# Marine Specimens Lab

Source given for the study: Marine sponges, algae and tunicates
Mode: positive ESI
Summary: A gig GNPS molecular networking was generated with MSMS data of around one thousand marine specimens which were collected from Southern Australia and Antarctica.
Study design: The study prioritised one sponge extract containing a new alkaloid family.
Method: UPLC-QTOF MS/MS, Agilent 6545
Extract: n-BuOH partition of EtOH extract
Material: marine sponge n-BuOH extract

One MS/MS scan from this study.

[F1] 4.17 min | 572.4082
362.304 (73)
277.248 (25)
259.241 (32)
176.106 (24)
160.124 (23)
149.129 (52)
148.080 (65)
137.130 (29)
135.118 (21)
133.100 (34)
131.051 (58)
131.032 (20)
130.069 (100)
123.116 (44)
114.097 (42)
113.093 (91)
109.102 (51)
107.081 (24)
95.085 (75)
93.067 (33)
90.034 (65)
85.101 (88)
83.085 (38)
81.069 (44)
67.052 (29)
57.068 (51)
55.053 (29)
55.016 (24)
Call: Small ions: 135.118 C10H15+, 109.102 C8H13+, 90.034 C6H4N+, 85.101 C6H13+, 83.085 C6H11+, 55.053 C4H7+. No confident formula. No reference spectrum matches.
